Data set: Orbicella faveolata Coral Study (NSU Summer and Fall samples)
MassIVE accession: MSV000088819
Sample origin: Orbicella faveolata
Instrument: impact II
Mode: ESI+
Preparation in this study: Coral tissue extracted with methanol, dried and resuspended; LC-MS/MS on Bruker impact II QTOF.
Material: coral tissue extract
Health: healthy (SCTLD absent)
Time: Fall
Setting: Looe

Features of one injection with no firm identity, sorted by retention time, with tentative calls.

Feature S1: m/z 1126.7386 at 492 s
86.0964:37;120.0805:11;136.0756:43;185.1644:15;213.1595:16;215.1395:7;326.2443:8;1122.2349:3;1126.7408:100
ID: By mass alone: 136.0756 C8H10NO+, 120.0805 C8H10N+, 86.0964 C5H12N+. Often a marker: 136.0756 (tyrosine immonium), 120.0805 (phenylalanine immonium), 86.0964 (leucine or isoleucine immonium); isomers are possible. No confident formula. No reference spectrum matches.

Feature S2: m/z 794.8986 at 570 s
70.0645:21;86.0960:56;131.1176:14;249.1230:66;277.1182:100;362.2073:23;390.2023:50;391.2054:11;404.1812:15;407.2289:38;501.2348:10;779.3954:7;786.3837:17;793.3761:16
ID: By mass alone: 86.0960 C5H12N+, 70.0645 C4H8N+. Often a marker: 86.0960 (leucine or isoleucine immonium), 70.0645 (proline immonium); isomers are possible. No confident formula. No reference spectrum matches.

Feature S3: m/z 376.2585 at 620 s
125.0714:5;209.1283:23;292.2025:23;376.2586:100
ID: [M+H]+ of C21H33N3O3; best candidate, uncertain: CC(C)(C)C(=O)Nc1cc(NC(=O)C(C)(C)C)cc(NC(=O)C(C)(C)C)c1. Confidence 0.53.
Structure candidates for C21H33N3O3 [M+H]+, most likely first: CC(C)(C)C(=O)Nc1cc(NC(=O)C(C)(C)C)cc(NC(=O)C(C)(C)C)c1: 0.53; N-[3,5-bis(3-methylbutanoylamino)phenyl]-3-methylbutanamide, CC(C)CC(=O)Nc1cc(NC(=O)CC(C)C)cc(NC(=O)CC(C)C)c1: 0.12; none of these: 0.35
Assigned peaks: m/z 376.2586 C21H34N3O3+ precursor; m/z 209.1283 C11H17N2O2+; m/z 125.0714 C6H9N2O+

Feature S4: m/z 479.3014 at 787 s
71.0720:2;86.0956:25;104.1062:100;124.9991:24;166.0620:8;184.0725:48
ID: By mass alone: 104.1062 C5H14NO+, 86.0956 C5H12N+. Often a marker: 104.1062 (choline); isomers are possible. No confident formula. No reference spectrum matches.

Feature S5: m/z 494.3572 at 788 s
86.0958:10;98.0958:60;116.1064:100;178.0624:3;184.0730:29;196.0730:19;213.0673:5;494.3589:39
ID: Best ion formula, uncertain: C25H53NO6P+. Likely class: Glycerophospholipids. Confidence 0.53.
Assigned peaks: m/z 494.3589 C25H53NO6P+ precursor; m/z 213.0673 C10H14O3P+; m/z 196.0730 C6H15NO4P+; m/z 116.1064 C6H14NO+; m/z 98.0958 C6H12N+; m/z 86.0958 C5H12N+

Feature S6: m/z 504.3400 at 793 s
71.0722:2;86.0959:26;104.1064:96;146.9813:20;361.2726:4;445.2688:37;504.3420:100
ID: A weak lead: LPC O-16:0, C24H52NO6P, [M+Na]+. Confidence 0.59.
Assigned peaks: m/z 504.3420 C24H52NNaO6P+ precursor; m/z 445.2688 C21H43NaO6P+ (loss of C3H9N); m/z 361.2726 C23H37O3+; m/z 146.9813 C2H5NaO4P+; m/z 104.1064 C5H14NO+; m/z 86.0959 C5H12N+

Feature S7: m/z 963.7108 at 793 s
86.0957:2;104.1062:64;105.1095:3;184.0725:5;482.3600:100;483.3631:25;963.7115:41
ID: Best ion formula, uncertain: C48H105N2O12P2+. Confidence 0.89.
Assigned peaks: m/z 963.7115 C48H105N2O12P2+ precursor; m/z 104.1062 C5H14NO+

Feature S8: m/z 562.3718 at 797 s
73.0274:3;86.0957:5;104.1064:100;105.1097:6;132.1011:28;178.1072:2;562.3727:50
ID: [M+H]+ of C32H51NO7; a weak lead is LDGCC 22:6, CCC=CCC=CCC=CCC=CCC=CCC=CCCC(=O)OCC(O)COC(OCC[N+](C)(C)C)C(=O)[O-] or something close to it. Confidence 0.66.
Structure candidates for C32H51NO7 [M+H]+, most likely first: LDGCC 22:6, CCC=CCC=CCC=CCC=CCC=CCC=CCCC(=O)OCC(O)COC(OCC[N+](C)(C)C)C(=O)[O-]: 0.66; CCC=CCC=CCC=CCC=CCC=CCC=CCCC(=O)OC(CO)COC(OCC[N+](C)(C)C)C(=O)[O-] (in silico): 0.03; none of these: 0.31
Assigned peaks: m/z 562.3727 C32H52NO7+ precursor; m/z 132.1011 C6H14NO2+; m/z 104.1064 C5H14NO+; m/z 86.0957 C5H12N+

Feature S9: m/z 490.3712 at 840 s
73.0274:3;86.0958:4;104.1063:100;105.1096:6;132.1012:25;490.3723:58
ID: [M+H]+ of C26H51NO7; probably LDGCC 16:0, CCCCCCCCCCCCCCCC(=O)OCC(O)COC(OCC[N+](C)(C)C)C(=O)[O-] or a near isomer. Confidence 0.84.
Structure candidates for C26H51NO7 [M+H]+, most likely first: LDGCC 16:0, CCCCCCCCCCCCCCCC(=O)OCC(O)COC(OCC[N+](C)(C)C)C(=O)[O-]: 0.84; none of these: 0.16
Assigned peaks: m/z 490.3723 C26H52NO7+ precursor; m/z 132.1012 C6H14NO2+; m/z 104.1063 C5H14NO+; m/z 86.0958 C5H12N+

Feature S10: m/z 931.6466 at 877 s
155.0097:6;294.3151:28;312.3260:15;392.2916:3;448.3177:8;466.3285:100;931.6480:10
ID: Best ion formula, uncertain: C46H97N2O12P2+. Confidence 0.80.
Assigned peaks: m/z 931.6480 C46H97N2O12P2+ precursor; m/z 312.3260 C20H42NO+; m/z 294.3151 C20H40N+; m/z 155.0097 C3H8O5P+

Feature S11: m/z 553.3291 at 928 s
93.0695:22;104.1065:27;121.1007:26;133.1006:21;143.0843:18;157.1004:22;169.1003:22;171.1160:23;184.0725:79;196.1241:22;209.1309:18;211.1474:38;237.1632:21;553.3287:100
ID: By mass alone: 171.1160 C13H15+, 169.1003 C13H13+, 157.1004 C12H13+, 143.0843 C11H11+, 133.1006 C10H13+, 121.1007 C9H13+, 104.1065 C5H14NO+, 93.0695 C7H9+. Often a marker: 104.1065 (choline); isomers are possible. No confident formula. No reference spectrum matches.

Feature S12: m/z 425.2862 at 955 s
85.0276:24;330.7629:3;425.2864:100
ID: Best ion formula, uncertain: C22H42NaO6+. Another ion of the same compound would help confirm this. Confidence 0.53.
Assigned peaks: m/z 425.2864 C22H42NaO6+ precursor; m/z 85.0276 C4H5O2+

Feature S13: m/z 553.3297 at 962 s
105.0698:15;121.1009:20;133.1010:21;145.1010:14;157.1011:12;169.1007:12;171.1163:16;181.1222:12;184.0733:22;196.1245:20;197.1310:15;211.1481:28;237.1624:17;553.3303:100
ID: By mass alone: 171.1163 C13H15+, 169.1007 C13H13+, 157.1011 C12H13+, 145.1010 C11H13+, 133.1010 C10H13+, 121.1009 C9H13+, 105.0698 C8H9+. Tentative formulas, best first: C37H45O4+, score 0.22. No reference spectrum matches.

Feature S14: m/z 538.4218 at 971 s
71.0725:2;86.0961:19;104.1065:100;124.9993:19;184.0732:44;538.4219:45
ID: Likely formula C28H60NO6P ([M+H]+, ion C28H61NO6P+). Confidence 0.88.
Assigned peaks: m/z 538.4219 C28H61NO6P+ precursor; m/z 124.9993 C2H6O4P+; m/z 104.1065 C5H14NO+; m/z 86.0961 C5H12N+

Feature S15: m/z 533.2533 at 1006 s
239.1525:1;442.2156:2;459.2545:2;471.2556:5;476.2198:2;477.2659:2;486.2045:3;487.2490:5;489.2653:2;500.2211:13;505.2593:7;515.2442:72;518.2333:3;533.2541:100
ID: Likely formula C33H32N4O3 ([M+H]+, ion C33H33N4O3+). Confidence 0.80.
Assigned peaks: m/z 533.2541 C33H33N4O3+ precursor; m/z 515.2442 C33H31N4O2+ (loss of H2O); m/z 505.2593 C32H33N4O2+ (loss of CO); m/z 500.2211 C32H28N4O2+•; m/z 487.2490 C32H31N4O+ (loss of CH2O2)
